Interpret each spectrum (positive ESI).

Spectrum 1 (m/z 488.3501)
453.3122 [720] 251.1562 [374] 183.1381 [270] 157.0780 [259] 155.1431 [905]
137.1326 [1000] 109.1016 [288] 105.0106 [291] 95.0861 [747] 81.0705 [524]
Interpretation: Fragments with one fitting formula: 137.1326 C10H17+, 109.1016 C8H13+, 95.0861 C7H11+, 81.0705 C6H9+. Formula candidates: C26H51NO5P+ (score 0.13, explains 85%). RT 10.8 min.

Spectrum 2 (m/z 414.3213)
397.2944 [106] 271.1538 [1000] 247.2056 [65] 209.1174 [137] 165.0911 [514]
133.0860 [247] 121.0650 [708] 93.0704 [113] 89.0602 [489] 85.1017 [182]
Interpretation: The ion is C23H44NO5+. RT 10.7 min.
Peaks:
85.1017: C6H13+
93.0704: C7H9+
121.0650: C8H9O+
165.0911: C10H13O2+
209.1174: C12H17O3+

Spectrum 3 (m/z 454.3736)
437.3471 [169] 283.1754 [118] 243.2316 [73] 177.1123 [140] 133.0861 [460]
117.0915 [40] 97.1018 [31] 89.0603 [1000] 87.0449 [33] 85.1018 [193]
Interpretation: Tentatively CCCCCCCCCCCOCCOCCOCCOCCOCCOCCO or a related isomer (C23H48O7, [M+NH4]+). Class: Organooxygen compounds. RT 10.4 min.
Peaks:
85.1018: C6H13+
89.0603: C4H9O2+
117.0915: C6H13O2+
133.0861: C6H13O3+
177.1123: C8H17O4+
283.1754: C12H27O7+
437.3471: C23H49O7+ loss of NH3
Possible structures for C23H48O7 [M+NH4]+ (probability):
CCCCCCCCCCCOCCOCCOCCOCCOCCOCCO: 0.66
other: 0.34

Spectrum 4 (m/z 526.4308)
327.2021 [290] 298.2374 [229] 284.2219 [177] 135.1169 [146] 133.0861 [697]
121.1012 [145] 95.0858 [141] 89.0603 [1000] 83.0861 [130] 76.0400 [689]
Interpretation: The ion is C27H60NO8+. Class: Organooxygen compounds. This scan alone may not settle the call. RT 11.0 min.
Peaks:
83.0861: C6H11+
95.0858: C7H11+
121.1012: C9H13+
135.1169: C10H15+
284.2219: C16H30NO3+
327.2021: C14H31O8+

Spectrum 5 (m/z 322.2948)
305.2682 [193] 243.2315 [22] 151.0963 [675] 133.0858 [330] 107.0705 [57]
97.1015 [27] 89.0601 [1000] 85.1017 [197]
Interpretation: Tentatively 2-[2-(2-undecoxyethoxy)ethoxy]ethanol, CCCCCCCCCCCOCCOCCOCCO or a related isomer (C17H36O4, [M+NH4]+). Class: Organooxygen compounds. RT 10.6 min.
Peaks:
85.1017: C6H13+
107.0705: C4H11O3+
151.0963: C6H15O4+
Possible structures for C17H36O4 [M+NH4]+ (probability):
2-[2-(2-undecoxyethoxy)ethoxy]ethanol, CCCCCCCCCCCOCCOCCOCCO: 0.69
2-[2-[2-(9-methyldecoxy)ethoxy]ethoxy]ethanol, CC(C)CCCCCCCCOCCOCCOCCO: 0.07
other: 0.24

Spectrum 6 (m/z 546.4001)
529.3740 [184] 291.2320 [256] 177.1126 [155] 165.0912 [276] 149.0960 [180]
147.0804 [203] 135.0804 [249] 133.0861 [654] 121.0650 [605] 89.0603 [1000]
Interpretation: Tentatively CCCCCCCCCc1ccc(OCCOCCOCCOCCOCCOCCOCCO)cc1 or a related isomer (C29H52O8, [M+NH4]+). Class: Benzene and substituted derivatives. RT 10.7 min.
Peaks:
121.0650: C8H9O+
135.0804: C9H11O+
147.0804: C10H11O+
149.0960: C10H13O+
165.0912: C10H13O2+
291.2320: C19H31O2+
529.3740: C29H53O8+ loss of NH3
Possible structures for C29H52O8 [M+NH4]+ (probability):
CCCCCCCCCc1ccc(OCCOCCOCCOCCOCCOCCOCCO)cc1: 0.21
CCCCCCC(C)(C)c1ccc(OCCOCCOCCOCCOCCOCCOCCO)cc1: 0.18
other: 0.61

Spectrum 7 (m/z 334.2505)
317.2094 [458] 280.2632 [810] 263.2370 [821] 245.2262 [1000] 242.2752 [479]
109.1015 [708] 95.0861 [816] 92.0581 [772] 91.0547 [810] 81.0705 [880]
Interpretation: Fragments with one fitting formula: 109.1015 C8H13+, 95.0861 C7H11+, 91.0547 C7H7+, 81.0705 C6H9+. Possible markers: 91.0547 (benzyl or tropylium). RT 10.4 min.

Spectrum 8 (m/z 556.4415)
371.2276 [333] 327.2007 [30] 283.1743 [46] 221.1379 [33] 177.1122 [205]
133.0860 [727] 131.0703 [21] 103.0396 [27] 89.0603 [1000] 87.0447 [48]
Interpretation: Likely Octaethylene glycol monododecyl ether, CCCCCCCCCCCCOCCOCCOCCOCCOCCOCCOCCOCCO or a close isomer (C28H58O9, [M+NH4]+). Class: Organooxygen compounds. RT 10.6 min.
Peaks:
87.0447: C4H7O2+
89.0603: C4H9O2+
133.0860: C6H13O3+
177.1122: C8H17O4+
371.2276: C16H35O9+
Possible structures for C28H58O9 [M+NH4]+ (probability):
Octaethylene glycol monododecyl ether, CCCCCCCCCCCCOCCOCCOCCOCCOCCOCCOCCOCCO: 0.75
other: 0.25

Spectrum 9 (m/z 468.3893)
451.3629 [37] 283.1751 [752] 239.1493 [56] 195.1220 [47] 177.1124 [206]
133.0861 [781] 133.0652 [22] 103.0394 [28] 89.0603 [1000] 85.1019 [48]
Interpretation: Likely formula C24H50O7 ([M+NH4]+, ion C24H54NO7+). RT 10.6 min.
Peaks:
85.1019: C6H13+
239.1493: C10H23O6+
283.1751: C12H27O7+
Possible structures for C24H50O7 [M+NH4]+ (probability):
Hexaethylene glycol monododecyl ether, CCCCCCCCCCCCOCCOCCOCCOCCOCCOCCO: 0.38
CCCCCCCCCCC(C)OCCOCCOCCOCCOCCOCCO (in silico): 0.05
other: 0.57

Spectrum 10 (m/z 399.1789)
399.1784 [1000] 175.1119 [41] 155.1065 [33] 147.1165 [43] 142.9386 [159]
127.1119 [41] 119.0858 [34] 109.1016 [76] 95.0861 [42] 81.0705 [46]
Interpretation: Fragments with one fitting formula: 127.1119 C8H15O+, 119.0858 C9H11+, 109.1016 C8H13+, 95.0861 C7H11+, 81.0705 C6H9+. RT 10.8 min.

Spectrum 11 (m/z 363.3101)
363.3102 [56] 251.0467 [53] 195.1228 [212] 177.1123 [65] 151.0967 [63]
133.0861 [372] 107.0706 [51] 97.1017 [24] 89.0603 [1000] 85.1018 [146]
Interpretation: Tentatively 3,6,9,12-Tetraoxatetracosan-1-ol, CCCCCCCCCCCCOCCOCCOCCOCCO or a related isomer (C20H42O5, [M+H]+). Class: Organooxygen compounds. RT 10.9 min.
Peaks:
85.1018: C6H13+
107.0706: C4H11O3+
151.0967: C6H15O4+
195.1228: C8H19O5+
363.3102: C20H43O5+ (precursor)
Possible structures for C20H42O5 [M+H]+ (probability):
3,6,9,12-Tetraoxatetracosan-1-ol, CCCCCCCCCCCCOCCOCCOCCOCCO: 0.30
2-[2-[2-[2-(3-methylundecoxy)ethoxy]ethoxy]ethoxy]ethanol, CCCCCCCCC(C)CCOCCOCCOCCOCCO: 0.03
other: 0.67

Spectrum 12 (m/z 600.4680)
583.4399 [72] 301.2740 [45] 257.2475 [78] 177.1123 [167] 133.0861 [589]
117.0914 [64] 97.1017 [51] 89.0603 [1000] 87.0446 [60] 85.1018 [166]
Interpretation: Tentatively CCCCCCCCCCOCC(C)OCC(C)OCCOCCOCCOCCOCCOCCOCCO or a related isomer (C30H62O10, [M+NH4]+). RT 10.8 min.
Peaks:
85.1018: C6H13+
87.0446: C4H7O2+
89.0603: C4H9O2+
97.1017: C7H13+
117.0914: C6H13O2+
133.0861: C6H13O3+
177.1123: C8H17O4+
257.2475: C16H33O2+
301.2740: C18H37O3+
Possible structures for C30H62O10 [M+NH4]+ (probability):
CCCCCCCCCCOCC(C)OCC(C)OCCOCCOCCOCCOCCOCCOCCO: 0.39
Polidocanol, CCCCCCCCCCCCOCCOCCOCCOCCOCCOCCOCCOCCOCCO: 0.03
other: 0.58

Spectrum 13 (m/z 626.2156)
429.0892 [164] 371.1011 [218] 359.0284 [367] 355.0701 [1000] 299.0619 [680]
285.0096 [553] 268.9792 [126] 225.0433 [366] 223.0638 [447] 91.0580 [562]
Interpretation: Likely siloxane background ion. RT 10.5 min.

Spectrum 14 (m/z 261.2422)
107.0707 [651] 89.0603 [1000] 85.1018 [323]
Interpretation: Likely 2-(2-undecoxyethoxy)ethanol, CCCCCCCCCCCOCCOCCO or a close isomer (C15H32O3, [M+H]+). Class: Organooxygen compounds. RT 10.7 min.
Peaks:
85.1018: C6H13+
107.0707: C4H11O3+
Possible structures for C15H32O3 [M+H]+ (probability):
2-(2-undecoxyethoxy)ethanol, CCCCCCCCCCCOCCOCCO: 0.72
other: 0.28

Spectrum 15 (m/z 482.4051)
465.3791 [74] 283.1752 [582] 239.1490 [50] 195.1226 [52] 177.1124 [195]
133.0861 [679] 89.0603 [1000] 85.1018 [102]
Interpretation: Likely formula C25H52O7 ([M+NH4]+, ion C25H56NO7+). RT 11.0 min.
Peaks:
85.1018: C6H13+
195.1226: C8H19O5+
239.1490: C10H23O6+
283.1752: C12H27O7+
465.3791: C25H53O7+ loss of NH3
Possible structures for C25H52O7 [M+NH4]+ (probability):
CCCCCCCCCCCCCOCCOCCOCCOCCOCCOCCO: 0.27
CCCCCCCCCCCC(C)OCCOCCOCCOCCOCCOCCO (in silico): 0.08
other: 0.65

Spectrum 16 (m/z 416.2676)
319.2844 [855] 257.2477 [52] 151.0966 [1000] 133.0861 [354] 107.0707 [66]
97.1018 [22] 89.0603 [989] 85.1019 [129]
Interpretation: Likely 2-[2-(2-dodecoxyethoxy)ethoxy]ethyl hydrogen sulfate, CCCCCCCCCCCCOCCOCCOCCOS(=O)(=O)O or a close isomer (C18H38O7S, [M+NH4]+). Class: Organic sulfuric acids and derivatives. RT 11.0 min.
Peaks:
85.1019: C6H13+
89.0603: C4H9O2+
107.0707: C4H11O3+
133.0861: C6H13O3+
151.0966: C6H15O4+
257.2477: C16H33O2+
319.2844: C18H39O4+ loss of H3NO3S
Possible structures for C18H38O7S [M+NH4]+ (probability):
2-[2-(2-dodecoxyethoxy)ethoxy]ethyl hydrogen sulfate, CCCCCCCCCCCCOCCOCCOCCOS(=O)(=O)O: 0.70
other: 0.30

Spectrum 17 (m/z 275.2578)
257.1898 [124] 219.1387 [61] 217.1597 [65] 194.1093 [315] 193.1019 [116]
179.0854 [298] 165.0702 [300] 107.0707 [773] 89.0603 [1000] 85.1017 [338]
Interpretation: Tentatively 2-(2-dodecoxyethoxy)ethanol, CCCCCCCCCCCCOCCOCCO or a related isomer (C16H34O3, [M+H]+). Class: Organooxygen compounds. RT 10.9 min.
Peaks:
85.1017: C6H13+
107.0707: C4H11O3+
Possible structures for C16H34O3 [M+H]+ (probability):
2-(2-dodecoxyethoxy)ethanol, CCCCCCCCCCCCOCCOCCO: 0.57
other: 0.43

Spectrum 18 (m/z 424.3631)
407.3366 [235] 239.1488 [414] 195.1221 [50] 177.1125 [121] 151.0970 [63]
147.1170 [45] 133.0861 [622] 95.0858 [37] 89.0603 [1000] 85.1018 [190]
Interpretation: Likely Laureth-5, CCCCCCCCCCCCOCCOCCOCCOCCOCCO or a close isomer (C22H46O6, [M+NH4]+). RT 10.8 min.
Peaks:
85.1018: C6H13+
147.1170: C11H15+
151.0970: C6H15O4+
239.1488: C10H23O6+
407.3366: C22H47O6+ loss of NH3
Possible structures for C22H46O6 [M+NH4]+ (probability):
Laureth-5, CCCCCCCCCCCCOCCOCCOCCOCCOCCO: 0.81
other: 0.19

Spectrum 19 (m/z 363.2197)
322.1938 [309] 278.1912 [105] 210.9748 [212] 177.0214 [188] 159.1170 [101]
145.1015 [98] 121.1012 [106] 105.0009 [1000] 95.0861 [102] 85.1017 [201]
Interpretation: The ion is C18H35O5S+. This scan alone may not settle the call. RT 10.4 min.
Peaks:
85.1017: C6H13+
95.0861: C7H11+
105.0009: C3H5O2S+
121.1012: C9H13+
177.0214: C6H9O4S+

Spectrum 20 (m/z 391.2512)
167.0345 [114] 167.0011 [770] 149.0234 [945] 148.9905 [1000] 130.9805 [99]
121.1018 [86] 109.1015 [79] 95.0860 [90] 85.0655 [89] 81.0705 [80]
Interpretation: Fragments with one fitting formula: 121.1018 C9H13+, 109.1015 C8H13+, 95.0860 C7H11+, 85.0655 C5H9O+, 81.0705 C6H9+. Formula candidates: C20H39O5S+ (score 0.37, explains 93%). RT 11.0 min.

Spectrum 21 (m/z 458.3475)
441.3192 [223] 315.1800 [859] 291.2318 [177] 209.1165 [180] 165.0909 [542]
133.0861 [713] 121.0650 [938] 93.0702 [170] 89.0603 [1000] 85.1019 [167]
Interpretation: Tentatively CCCCCCCCCc1ccc(OCCOCCOCCOCCOCCO)cc1 or a related isomer (C25H44O6, [M+NH4]+). RT 10.7 min.
Peaks:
85.1019: C6H13+
93.0702: C7H9+
121.0650: C8H9O+
165.0909: C10H13O2+
Possible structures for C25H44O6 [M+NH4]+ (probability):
CCCCCCC(C)(C)c1ccc(OCCOCCOCCOCCOCCO)cc1: 0.28
CCCCCCCCCc1ccc(OCCOCCOCCOCCOCCO)cc1: 0.14
other: 0.58

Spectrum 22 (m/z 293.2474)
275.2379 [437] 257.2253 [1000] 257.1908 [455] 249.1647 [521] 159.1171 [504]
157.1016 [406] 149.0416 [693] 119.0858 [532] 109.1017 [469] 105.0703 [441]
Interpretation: The ion is C19H33O2+. RT 10.8 min.
Peaks:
105.0703: C8H9+
109.1017: C8H13+
119.0858: C9H11+
275.2379: C19H31O+ loss of H2O
Possible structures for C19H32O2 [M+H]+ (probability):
Androstane-3,17-diol, CC12CCC3C(CCC4CC(O)CCC43C)C1CCC2O: 0.11
CC12CCCC1C1CCC3CC(O)CCC3(C)C1C(O)C2: 0.09
CC12CCC3C(CCC4CC(O)CCC43C)C1CCCO2: 0.06
other: 0.74

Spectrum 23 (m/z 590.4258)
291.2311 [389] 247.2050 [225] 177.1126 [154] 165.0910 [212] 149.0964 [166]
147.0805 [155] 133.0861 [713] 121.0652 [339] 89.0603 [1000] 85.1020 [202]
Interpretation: Tentatively CCCCCCCCCc1ccc(OCCOCCOCCOCCOCCOCCOCCOCCO)cc1 or a related isomer (C31H56O9, [M+NH4]+). RT 10.7 min.
Peaks:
85.1020: C6H13+
121.0652: C8H9O+
147.0805: C10H11O+
149.0964: C10H13O+
165.0910: C10H13O2+
Possible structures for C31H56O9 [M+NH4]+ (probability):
CCCCCCCCCc1ccc(OCCOCCOCCOCCOCCOCCOCCOCCO)cc1: 0.30
CCCCCCC(C)(C)c1ccc(OCCOCCOCCOCCOCCOCCOCCOCCO)cc1: 0.20
other: 0.50

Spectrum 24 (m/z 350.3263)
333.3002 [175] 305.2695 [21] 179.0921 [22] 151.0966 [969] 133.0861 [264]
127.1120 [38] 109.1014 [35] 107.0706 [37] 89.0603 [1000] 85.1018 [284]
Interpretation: Tentatively 2-[2-(2-tridecoxyethoxy)ethoxy]ethanol, CCCCCCCCCCCCCOCCOCCOCCO or a related isomer (C19H40O4, [M+NH4]+). Class: Organooxygen compounds. RT 11.0 min.
Peaks:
85.1018: C6H13+
151.0966: C6H15O4+
333.3002: C19H41O4+ loss of NH3
Possible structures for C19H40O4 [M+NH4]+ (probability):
2-[2-(2-tridecoxyethoxy)ethoxy]ethanol, CCCCCCCCCCCCCOCCOCCOCCO: 0.57
other: 0.43

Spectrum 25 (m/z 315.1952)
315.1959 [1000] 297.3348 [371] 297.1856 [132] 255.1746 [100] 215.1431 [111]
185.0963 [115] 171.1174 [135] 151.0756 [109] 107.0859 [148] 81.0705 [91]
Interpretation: The ion is C20H27O3+. RT 10.6 min.
Peaks:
81.0705: C6H9+
107.0859: C8H11+
151.0756: C9H11O2+
171.1174: C13H15+
185.0963: C13H13O+
215.1431: C15H19O+
255.1746: C18H23O+ loss of C2H4O2
297.1856: C20H25O2+ loss of H2O
315.1959: C20H27O3+ (precursor)

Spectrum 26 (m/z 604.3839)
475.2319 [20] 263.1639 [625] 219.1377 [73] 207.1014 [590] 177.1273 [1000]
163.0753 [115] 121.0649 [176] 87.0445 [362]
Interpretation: [M+NH4]+ of C34H50O8, probably Cc1cc(CCC(=O)OCCOCCOCCOC(=O)CCc2cc(C)c(O)c(C(C)(C)C)c2)cc(C(C)(C)C)c1O. Class: Benzene and substituted derivatives. RT 10.6 min.
Peaks:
87.0445: C4H7O2+
121.0649: C8H9O+
163.0753: C10H11O2+
177.1273: C12H17O+ (*Cc1cc(C)c(O)c(C(C)(C)C)c1)
207.1014: C12H15O3+
219.1377: C14H19O2+ (*C(=O)CCc1cc(C)c(O)c(C(C)(C)C)c1)
Possible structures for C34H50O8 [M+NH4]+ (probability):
Cc1cc(CCC(=O)OCCOCCOCCOC(=O)CCc2cc(C)c(O)c(C(C)(C)C)c2)cc(C(C)(C)C)c1O: 0.85
other: 0.15

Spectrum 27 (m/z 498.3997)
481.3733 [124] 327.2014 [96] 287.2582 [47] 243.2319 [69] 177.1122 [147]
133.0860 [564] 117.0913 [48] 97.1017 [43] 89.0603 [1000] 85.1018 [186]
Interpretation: Tentatively CCCCCCCCCCCOCCOCCOCCOCCOCCOCCOCCO or a related isomer (C25H52O8, [M+NH4]+). RT 10.6 min.
Peaks:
85.1018: C6H13+
89.0603: C4H9O2+
97.1017: C7H13+
117.0913: C6H13O2+
133.0860: C6H13O3+
177.1122: C8H17O4+
243.2319: C15H31O2+
327.2014: C14H31O8+
481.3733: C25H53O8+ loss of NH3
Possible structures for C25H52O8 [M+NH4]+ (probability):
CCCCCCCCCCCOCCOCCOCCOCCOCCOCCOCCO: 0.56
other: 0.44

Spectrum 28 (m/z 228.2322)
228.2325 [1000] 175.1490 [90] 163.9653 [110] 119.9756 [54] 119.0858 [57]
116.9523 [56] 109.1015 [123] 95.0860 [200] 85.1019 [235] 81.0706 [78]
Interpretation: The ion is C14H30NO+. RT 10.5 min.

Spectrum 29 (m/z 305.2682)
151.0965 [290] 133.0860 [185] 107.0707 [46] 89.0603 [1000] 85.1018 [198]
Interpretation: Likely 2-[2-(2-undecoxyethoxy)ethoxy]ethanol, CCCCCCCCCCCOCCOCCOCCO or a close isomer (C17H36O4, [M+H]+). RT 10.6 min.
Peaks:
85.1018: C6H13+
107.0707: C4H11O3+
151.0965: C6H15O4+
Possible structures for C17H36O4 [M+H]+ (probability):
2-[2-(2-undecoxyethoxy)ethoxy]ethanol, CCCCCCCCCCCOCCOCCOCCO: 0.71
2-[2-[2-(8-methyldecoxy)ethoxy]ethoxy]ethanol, CCC(C)CCCCCCCOCCOCCOCCO: 0.03
other: 0.26

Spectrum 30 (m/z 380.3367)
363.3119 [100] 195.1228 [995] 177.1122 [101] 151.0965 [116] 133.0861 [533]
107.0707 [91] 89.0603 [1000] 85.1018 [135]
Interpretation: Tentatively 3,6,9,12-Tetraoxatetracosan-1-ol, CCCCCCCCCCCCOCCOCCOCCOCCO or a related isomer (C20H42O5, [M+NH4]+). RT 10.8 min.
Peaks:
85.1018: C6H13+
107.0707: C4H11O3+
151.0965: C6H15O4+
195.1228: C8H19O5+
363.3119: C20H43O5+ loss of NH3
Possible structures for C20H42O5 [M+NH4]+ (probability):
3,6,9,12-Tetraoxatetracosan-1-ol, CCCCCCCCCCCCOCCOCCOCCOCCO: 0.69
2-[2-[2-(2-dodecan-2-yloxyethoxy)ethoxy]ethoxy]ethanol, CCCCCCCCCCC(C)OCCOCCOCCOCCO: 0.09
2-[2-[2-(2-dodecan-3-yloxyethoxy)ethoxy]ethoxy]ethanol, CCCCCCCCCC(CC)OCCOCCOCCOCCO: 0.06
other: 0.16

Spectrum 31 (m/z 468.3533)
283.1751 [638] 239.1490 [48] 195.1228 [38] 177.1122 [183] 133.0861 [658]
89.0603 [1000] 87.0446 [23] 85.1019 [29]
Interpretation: Likely formula C23H46O8 ([M+NH4]+, ion C23H50NO8+). RT 10.6 min.
Peaks:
89.0603: C4H9O2+
133.0861: C6H13O3+
177.1122: C8H17O4+
239.1490: C10H23O6+
283.1751: C12H27O7+
Possible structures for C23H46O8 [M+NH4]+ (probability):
CCCCCCCCCCOCCOCCOCCOCCOCCOCC(=O)OC: 0.16
other: 0.84

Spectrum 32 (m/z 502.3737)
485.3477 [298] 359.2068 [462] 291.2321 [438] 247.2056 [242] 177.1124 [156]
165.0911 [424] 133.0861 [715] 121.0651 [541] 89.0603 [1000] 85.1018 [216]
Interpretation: Tentatively CCCCCCCCCc1ccc(OCCOCCOCCOCCOCCOCCO)cc1 or a related isomer (C27H48O7, [M+NH4]+). RT 10.7 min.
Peaks:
85.1018: C6H13+
121.0651: C8H9O+
165.0911: C10H13O2+
247.2056: C17H27O+
359.2068: C18H31O7+
485.3477: C27H49O7+ loss of NH3
Possible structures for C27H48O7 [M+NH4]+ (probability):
CCCCCCC(C)(C)c1ccc(OCCOCCOCCOCCOCCOCCO)cc1: 0.21
CCCCCCCCCc1ccc(OCCOCCOCCOCCOCCOCCO)cc1: 0.14
other: 0.65

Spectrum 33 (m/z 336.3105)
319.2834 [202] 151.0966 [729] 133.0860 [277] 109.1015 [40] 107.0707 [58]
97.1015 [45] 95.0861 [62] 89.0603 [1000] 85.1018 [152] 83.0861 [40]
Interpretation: Likely Triethylene Glycol Monododecyl Ether, CCCCCCCCCCCCOCCOCCOCCO or a close isomer (C18H38O4, [M+NH4]+). RT 10.9 min.
Peaks:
85.1018: C6H13+
95.0861: C7H11+
97.1015: C7H13+
107.0707: C4H11O3+
109.1015: C8H13+
151.0966: C6H15O4+
Possible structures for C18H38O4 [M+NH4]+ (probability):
Triethylene Glycol Monododecyl Ether, CCCCCCCCCCCCOCCOCCOCCO: 0.72
2-[2-[2-(10-methylundecoxy)ethoxy]ethoxy]ethanol, CC(C)CCCCCCCCCOCCOCCOCCO: 0.06
2-[2-[2-(3-methylundecoxy)ethoxy]ethoxy]ethanol, CCCCCCCCC(C)CCOCCOCCOCCO: 0.05
2-[2-[2-(9-methylundecoxy)ethoxy]ethoxy]ethanol, CCC(C)CCCCCCCCOCCOCCOCCO: 0.04
2-[2-[2-(5-methylundecoxy)ethoxy]ethoxy]ethanol, CCCCCCC(C)CCCCOCCOCCOCCO: 0.03
other: 0.10

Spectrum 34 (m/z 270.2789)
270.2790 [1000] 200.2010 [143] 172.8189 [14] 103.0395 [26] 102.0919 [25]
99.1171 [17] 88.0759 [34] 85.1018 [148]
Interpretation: Tentatively amylamine-C12:0, CCCCCCCCCCCC(=O)NCCCCC or a related isomer (C17H35NO, [M+H]+). RT 11.0 min.
Peaks:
85.1018: C6H13+
88.0759: C4H10NO+
99.1171: C7H15+
102.0919: C5H12NO+
200.2010: C12H26NO+ loss of C5H10
270.2790: C17H36NO+ (precursor)
Possible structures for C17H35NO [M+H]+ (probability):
N-(3-methylbutyl)dodecanamide, CCCCCCCCCCCC(=O)NCCC(C)C: 0.16
amylamine-C12:0, CCCCCCCCCCCC(=O)NCCCCC: 0.07
other: 0.77

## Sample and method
Source given for the study: environmental samples
MS platform: Q Exactive
Preparation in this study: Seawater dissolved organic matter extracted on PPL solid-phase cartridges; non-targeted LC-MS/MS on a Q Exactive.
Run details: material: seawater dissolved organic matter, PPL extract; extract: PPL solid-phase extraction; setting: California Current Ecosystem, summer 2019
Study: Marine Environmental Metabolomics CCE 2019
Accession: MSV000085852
